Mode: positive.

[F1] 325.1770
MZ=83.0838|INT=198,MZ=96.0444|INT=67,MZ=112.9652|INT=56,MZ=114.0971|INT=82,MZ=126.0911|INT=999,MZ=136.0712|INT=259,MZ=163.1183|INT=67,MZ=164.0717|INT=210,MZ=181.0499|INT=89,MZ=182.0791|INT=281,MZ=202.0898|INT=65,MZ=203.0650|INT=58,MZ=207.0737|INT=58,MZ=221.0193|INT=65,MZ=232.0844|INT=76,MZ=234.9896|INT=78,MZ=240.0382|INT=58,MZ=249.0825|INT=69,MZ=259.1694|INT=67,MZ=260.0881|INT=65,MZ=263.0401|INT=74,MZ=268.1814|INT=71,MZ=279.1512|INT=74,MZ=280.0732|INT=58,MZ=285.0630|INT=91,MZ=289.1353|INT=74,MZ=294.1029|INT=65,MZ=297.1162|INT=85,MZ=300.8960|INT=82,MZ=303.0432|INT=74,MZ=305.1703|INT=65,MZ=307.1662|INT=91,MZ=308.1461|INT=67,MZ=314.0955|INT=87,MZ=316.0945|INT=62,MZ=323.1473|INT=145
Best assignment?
Tentative composition C16H25N2O5+. This scan alone may not settle the call. Elutes at 2.7 min.

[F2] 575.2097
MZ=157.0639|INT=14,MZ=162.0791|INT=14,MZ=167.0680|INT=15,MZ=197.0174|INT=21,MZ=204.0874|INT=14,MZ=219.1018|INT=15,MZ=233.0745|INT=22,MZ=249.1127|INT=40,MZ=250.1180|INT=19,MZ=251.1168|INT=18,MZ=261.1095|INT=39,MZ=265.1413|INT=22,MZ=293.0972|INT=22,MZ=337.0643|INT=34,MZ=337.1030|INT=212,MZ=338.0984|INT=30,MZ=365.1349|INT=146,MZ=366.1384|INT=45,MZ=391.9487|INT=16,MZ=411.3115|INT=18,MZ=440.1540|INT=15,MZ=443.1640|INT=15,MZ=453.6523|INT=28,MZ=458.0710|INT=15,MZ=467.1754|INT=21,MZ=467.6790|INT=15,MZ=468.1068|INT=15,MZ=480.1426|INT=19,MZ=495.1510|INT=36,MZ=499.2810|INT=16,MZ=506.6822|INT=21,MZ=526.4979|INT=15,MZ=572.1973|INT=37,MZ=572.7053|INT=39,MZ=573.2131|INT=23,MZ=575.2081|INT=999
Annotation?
Main product ions: 495.1510 C23H27O12+, 365.1349 C20H22NaO5+, 337.1030 C18H18NaO5+, 293.0972 C22H13O+, 261.1095 C13H18NaO4+, 249.1127 C14H17O4+. C27H36NaO12+; most likely C27H36O12 as [M+Na]+. No structure assigned. (p = 0.71). Elutes at 2.7 min.
Ranked candidates for C27H36O12 [M+Na]+: Lyoniside, COc1cc(C2c3c(cc(OC)c(O)c3OC)CC(CO)C2COC2OCC(O)C(O)C2O)cc(OC)c1O (0.31) | COc1cc(C2c3c(cc(OC)c(OC4OCC(O)C(O)C4O)c3OC)CC(CO)C2CO)cc(OC)c1O (0.04) | other (0.65)

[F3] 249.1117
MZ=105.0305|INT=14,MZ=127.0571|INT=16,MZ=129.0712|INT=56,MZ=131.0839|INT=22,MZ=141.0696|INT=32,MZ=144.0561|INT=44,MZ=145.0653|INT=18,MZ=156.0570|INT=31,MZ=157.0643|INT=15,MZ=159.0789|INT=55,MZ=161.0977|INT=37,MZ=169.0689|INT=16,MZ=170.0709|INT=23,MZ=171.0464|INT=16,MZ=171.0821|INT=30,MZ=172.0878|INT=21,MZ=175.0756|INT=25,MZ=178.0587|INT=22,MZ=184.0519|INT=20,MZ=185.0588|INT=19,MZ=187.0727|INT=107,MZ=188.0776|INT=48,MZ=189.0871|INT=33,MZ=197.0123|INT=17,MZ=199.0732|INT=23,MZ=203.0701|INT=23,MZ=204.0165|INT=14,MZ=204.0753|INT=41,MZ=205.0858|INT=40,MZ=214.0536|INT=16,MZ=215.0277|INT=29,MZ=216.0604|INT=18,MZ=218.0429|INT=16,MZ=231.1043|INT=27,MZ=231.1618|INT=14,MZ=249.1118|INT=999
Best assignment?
Neutral losses: C2H6O to 203.0701. Main product ions: 205.0858 C12H13O3+, 203.0701 C12H11O3+, 175.0756 C11H11O2+, 141.0696 C11H9+. Tentative composition C14H17O4+. Elutes at 2.7 min.

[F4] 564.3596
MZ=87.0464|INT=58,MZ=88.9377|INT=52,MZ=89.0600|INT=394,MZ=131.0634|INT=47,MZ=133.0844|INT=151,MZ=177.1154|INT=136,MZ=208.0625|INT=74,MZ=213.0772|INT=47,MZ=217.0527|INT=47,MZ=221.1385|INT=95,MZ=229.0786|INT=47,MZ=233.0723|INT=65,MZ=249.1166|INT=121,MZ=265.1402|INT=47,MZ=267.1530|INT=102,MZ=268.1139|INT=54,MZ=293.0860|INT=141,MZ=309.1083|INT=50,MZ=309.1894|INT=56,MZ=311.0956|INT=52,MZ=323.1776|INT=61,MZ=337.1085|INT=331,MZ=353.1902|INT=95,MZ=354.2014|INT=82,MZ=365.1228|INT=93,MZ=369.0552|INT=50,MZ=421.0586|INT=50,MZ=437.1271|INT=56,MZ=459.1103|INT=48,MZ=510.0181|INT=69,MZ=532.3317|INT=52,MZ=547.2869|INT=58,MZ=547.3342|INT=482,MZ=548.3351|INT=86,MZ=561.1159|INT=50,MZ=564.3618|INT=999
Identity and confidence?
Neutral losses: NH3 to 547.3342, CH4O to 532.3317. Ion formula C24H54NO13+; adduct and structure open. This scan alone may not settle the call. Elutes at 2.7 min.

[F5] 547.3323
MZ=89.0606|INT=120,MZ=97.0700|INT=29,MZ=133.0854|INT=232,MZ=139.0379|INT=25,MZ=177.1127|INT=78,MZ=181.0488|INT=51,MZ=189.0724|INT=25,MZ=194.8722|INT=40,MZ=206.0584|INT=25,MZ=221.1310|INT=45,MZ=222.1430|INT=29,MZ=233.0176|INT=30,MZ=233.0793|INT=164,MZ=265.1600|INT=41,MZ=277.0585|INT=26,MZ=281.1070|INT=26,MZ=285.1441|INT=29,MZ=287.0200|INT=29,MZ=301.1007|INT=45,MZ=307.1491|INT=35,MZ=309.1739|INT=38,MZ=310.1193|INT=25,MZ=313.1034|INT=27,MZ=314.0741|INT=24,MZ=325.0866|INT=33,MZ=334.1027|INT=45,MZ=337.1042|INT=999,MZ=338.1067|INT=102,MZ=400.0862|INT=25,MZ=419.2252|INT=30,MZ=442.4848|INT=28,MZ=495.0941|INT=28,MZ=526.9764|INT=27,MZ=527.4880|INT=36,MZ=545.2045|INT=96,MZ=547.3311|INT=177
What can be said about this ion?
Ion formula C24H51O13+; adduct and structure open. This scan alone may not settle the call. Some main peaks are unassigned, so the spectrum may be mixed. Elutes at 2.7 min.

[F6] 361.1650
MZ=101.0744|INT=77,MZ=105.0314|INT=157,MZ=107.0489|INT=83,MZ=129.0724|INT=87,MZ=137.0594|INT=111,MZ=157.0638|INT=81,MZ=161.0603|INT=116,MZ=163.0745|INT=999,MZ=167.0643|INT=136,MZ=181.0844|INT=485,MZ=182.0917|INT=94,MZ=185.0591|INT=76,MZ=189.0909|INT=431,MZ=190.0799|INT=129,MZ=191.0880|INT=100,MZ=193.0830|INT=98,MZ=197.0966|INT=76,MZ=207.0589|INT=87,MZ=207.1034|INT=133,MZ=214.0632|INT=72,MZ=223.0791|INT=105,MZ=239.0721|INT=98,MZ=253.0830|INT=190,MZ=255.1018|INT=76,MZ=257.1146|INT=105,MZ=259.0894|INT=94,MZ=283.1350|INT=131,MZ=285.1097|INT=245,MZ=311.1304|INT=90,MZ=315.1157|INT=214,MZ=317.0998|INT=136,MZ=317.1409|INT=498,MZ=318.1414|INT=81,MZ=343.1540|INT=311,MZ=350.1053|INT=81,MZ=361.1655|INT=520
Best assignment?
Neutral losses: H2O to 343.1540. Ion formula C20H25O6+; adduct and structure open. This scan alone may not settle the call. Elutes at 2.8 min.

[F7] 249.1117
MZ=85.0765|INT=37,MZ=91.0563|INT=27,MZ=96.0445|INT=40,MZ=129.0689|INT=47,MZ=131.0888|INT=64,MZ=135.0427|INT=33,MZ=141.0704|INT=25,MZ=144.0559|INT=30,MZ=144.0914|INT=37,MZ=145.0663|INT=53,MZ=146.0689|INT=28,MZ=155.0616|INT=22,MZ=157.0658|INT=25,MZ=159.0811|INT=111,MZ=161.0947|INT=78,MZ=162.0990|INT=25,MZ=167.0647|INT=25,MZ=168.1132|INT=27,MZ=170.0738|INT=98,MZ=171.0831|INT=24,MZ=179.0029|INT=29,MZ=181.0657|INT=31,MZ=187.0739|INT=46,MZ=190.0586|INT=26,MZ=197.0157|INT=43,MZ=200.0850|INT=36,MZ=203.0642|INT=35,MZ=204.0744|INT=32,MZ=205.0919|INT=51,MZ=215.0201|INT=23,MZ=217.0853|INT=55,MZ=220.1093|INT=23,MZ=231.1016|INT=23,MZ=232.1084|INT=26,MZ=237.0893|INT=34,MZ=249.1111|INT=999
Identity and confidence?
Neutral losses: H2O to 231.1016, CH4O to 217.0853. Fragment formulas: 217.0853 C13H13O3+, 159.0811 C11H11O+, 141.0704 C11H9+, 129.0689 C10H9+. Tentative composition C14H17O4+. Elutes at 2.8 min.

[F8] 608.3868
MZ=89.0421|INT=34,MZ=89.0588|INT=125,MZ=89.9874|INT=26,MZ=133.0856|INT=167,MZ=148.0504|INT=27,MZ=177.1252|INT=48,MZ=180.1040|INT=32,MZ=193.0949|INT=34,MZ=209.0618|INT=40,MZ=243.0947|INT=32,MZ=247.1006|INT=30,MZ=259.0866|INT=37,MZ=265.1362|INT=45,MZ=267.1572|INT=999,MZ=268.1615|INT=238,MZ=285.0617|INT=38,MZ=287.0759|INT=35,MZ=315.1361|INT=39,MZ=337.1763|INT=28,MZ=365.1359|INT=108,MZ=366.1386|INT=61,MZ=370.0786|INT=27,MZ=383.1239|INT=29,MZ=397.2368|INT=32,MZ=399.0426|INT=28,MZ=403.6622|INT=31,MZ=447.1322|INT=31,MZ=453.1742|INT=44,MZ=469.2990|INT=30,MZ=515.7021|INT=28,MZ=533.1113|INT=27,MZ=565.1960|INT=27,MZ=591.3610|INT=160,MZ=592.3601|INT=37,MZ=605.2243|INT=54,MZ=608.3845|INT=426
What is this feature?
Neutral losses: NH3 to 591.3610. Tentatively HO-PEG13-OH, OCCOCCOCCOCCOCCOCCOCCOCCOCCOCCOCCOCCOCCO (C26H54O14, [M+NH4]+). This scan alone may not settle the call. (p = 0.58). Elutes at 2.8 min.
Ranked candidates for C26H54O14 [M+NH4]+: HO-PEG13-OH, OCCOCCOCCOCCOCCOCCOCCOCCOCCOCCOCCOCCOCCO (0.58) | other (0.42)

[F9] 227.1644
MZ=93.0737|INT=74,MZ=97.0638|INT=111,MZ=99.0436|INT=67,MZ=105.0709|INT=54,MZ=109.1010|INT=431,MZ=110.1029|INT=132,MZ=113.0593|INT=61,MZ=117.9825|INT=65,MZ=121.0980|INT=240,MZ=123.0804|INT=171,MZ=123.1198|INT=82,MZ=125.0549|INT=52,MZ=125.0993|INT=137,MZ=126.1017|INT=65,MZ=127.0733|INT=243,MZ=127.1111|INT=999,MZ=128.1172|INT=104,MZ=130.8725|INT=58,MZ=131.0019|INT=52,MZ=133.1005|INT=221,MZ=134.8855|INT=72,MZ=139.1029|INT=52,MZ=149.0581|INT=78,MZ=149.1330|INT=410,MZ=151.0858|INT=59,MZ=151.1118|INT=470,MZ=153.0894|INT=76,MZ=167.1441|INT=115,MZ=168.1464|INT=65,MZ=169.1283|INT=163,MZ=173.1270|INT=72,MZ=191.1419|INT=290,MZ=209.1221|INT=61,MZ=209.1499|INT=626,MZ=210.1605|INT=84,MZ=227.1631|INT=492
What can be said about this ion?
Neutral losses: 2 H2O to 191.1419, C2H4O2 to 167.1441. Assigned ions: 191.1419 C13H19O+, 151.1118 C10H15O+, 149.1330 C11H17+, 133.1005 C10H13+, 127.1111 C8H15O+, 109.1010 C8H13+. C13H23O3+; most likely C13H22O3 as [M+H]+. No structure assigned. (p = 0.86). Elutes at 2.8 min.
Ranked candidates for C13H22O3 [M+H]+: 6,6-dimethyl-2,5,10-undecanetrione, CC(=O)CCCC(C)(C)C(=O)CCC(C)=O (0.19) | other (0.81)

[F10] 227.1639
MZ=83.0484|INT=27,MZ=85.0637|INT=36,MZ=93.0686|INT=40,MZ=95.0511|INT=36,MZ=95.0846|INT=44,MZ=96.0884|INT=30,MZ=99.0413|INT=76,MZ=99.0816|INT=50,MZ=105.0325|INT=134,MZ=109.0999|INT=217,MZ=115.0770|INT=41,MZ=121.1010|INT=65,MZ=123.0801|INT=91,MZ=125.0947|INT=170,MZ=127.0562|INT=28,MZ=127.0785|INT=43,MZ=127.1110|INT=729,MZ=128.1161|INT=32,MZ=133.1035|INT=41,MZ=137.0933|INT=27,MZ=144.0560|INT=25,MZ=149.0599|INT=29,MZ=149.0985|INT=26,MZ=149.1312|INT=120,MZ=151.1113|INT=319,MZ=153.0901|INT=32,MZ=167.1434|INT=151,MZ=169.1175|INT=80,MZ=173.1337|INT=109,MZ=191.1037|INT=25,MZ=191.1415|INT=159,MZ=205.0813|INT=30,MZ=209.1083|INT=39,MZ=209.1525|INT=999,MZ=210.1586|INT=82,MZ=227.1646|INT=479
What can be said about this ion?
Neutral losses: H2O to 209.1525, 2 H2O to 191.1415, C2H4O2 to 167.1434. Assigned ions: 209.1525 C13H21O2+, 167.1434 C11H19O+, 151.1113 C10H15O+, 127.1110 C8H15O+. C13H23O3+; most likely C13H22O3 as [M+H]+. No structure assigned. (p = 0.86). Elutes at 2.8 min.
Ranked candidates for C13H22O3 [M+H]+: 6,6-dimethyl-2,5,10-undecanetrione, CC(=O)CCCC(C)(C)C(=O)CCC(C)=O (0.19) | other (0.81)

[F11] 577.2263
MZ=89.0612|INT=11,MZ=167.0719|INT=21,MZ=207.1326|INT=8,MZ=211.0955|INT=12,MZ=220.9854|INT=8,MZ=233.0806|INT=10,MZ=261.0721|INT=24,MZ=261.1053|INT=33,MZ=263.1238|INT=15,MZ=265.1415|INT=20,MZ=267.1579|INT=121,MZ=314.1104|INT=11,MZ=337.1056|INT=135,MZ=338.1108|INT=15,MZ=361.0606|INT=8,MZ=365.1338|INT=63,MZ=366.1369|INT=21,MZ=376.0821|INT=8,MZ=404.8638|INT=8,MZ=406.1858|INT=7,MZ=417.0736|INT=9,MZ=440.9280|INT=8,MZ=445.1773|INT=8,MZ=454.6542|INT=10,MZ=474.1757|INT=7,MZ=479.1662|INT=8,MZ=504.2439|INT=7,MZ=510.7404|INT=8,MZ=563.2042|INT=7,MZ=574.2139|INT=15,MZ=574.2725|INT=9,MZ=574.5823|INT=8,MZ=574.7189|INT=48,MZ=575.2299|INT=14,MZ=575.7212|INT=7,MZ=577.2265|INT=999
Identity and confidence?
Tentative composition C27H38NaO12+. This scan alone may not settle the call. (p = 0.82). Elutes at 2.9 min.

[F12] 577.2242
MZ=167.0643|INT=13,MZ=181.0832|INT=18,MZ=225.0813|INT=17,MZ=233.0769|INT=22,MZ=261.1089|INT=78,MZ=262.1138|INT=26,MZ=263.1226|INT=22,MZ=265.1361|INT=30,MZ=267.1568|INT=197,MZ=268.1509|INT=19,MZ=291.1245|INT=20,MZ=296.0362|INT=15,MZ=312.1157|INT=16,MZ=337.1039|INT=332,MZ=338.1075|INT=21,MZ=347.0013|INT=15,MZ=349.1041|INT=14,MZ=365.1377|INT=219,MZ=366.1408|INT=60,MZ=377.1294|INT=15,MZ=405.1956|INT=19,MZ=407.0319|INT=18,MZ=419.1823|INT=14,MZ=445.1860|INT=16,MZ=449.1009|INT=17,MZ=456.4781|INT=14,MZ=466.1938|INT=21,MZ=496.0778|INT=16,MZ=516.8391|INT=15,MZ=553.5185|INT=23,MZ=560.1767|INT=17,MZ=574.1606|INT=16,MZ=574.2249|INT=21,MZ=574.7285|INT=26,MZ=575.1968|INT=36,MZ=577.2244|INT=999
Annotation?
Tentative composition C27H38NaO12+. This scan alone may not settle the call. (p = 0.82). Elutes at 2.9 min.

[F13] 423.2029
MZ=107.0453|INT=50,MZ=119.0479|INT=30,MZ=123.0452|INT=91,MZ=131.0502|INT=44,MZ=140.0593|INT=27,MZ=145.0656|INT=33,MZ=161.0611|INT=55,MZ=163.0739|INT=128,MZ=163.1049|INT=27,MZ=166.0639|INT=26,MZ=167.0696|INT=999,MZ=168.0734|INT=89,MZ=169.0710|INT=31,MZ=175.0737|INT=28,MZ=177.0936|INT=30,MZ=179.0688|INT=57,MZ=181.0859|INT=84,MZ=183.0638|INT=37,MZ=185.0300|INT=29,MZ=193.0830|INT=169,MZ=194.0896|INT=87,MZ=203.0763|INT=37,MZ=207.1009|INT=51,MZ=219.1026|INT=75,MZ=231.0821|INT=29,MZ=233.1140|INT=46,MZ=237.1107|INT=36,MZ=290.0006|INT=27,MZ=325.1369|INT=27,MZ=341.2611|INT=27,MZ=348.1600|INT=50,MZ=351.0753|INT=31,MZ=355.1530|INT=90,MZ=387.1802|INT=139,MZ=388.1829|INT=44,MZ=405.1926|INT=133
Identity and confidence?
Neutral losses: H2O to 405.1926, 2 H2O to 387.1802. C22H31O8+; most likely C22H30O8 as [M+H]+. No structure assigned. This scan alone may not settle the call. (p = 0.76). Elutes at 2.9 min.
Ranked candidates for C22H30O8 [M+H]+: 5,5'-Dimethoxysecoisolariciresinol, COc1cc(CC(CO)C(CO)Cc2cc(OC)c(O)c(OC)c2)cc(OC)c1O (0.30) | COc1cc(O)c(C(O)C(C)C(CO)Cc2cc(O)c(OC)c(OC)c2)cc1OC (in silico) (0.03) | other (0.67)

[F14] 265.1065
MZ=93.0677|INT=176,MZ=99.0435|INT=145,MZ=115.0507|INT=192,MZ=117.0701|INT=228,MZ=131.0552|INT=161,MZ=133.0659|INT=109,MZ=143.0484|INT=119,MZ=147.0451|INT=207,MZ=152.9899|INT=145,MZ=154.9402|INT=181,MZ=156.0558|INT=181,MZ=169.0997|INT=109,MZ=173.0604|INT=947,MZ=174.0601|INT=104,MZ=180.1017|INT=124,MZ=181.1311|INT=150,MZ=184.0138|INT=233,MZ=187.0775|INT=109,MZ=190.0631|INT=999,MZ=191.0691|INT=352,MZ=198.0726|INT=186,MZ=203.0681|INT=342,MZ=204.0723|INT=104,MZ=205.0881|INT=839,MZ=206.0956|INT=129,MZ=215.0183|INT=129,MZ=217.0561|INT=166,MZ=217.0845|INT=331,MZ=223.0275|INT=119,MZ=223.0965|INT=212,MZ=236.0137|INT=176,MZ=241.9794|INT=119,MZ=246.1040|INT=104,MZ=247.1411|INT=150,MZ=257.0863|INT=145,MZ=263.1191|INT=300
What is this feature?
Neutral losses: C2H2O to 223.0965. Assigned ions: 223.0965 C12H15O4+, 217.0845 C13H13O3+, 173.0604 C11H9O2+, 117.0701 C9H9+. Ion formula C14H17O5+; adduct and structure open. Elutes at 2.9 min.

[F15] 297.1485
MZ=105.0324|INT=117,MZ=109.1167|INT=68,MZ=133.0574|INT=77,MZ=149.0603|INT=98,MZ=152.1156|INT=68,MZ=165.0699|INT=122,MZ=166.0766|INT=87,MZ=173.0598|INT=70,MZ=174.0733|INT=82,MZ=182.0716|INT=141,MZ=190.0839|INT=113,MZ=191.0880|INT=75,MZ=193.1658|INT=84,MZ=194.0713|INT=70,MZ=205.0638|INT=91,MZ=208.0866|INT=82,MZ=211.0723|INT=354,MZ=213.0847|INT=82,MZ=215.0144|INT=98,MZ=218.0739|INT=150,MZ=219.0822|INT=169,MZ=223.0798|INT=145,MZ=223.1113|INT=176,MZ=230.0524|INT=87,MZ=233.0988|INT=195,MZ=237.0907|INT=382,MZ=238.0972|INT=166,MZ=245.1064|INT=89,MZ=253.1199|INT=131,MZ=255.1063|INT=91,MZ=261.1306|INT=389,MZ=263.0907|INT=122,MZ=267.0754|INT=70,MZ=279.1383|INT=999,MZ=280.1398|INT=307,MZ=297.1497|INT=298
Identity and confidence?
Neutral losses: H2O to 279.1383. Peaks explained: 279.1383 C19H19O2+, 237.0907 C16H13O2+, 223.1113 C16H15O+, 165.0699 C13H9+, 149.0603 C9H9O2+, 105.0324 C7H5O+. C19H21O3+; most likely C19H20O3 as [M+H]+. No structure assigned. (p = 0.72). Elutes at 3.1 min.

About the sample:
Source: Homo sapiens
Acquired on: maXis
This injection: material: feces
Study: Danone fermentation study
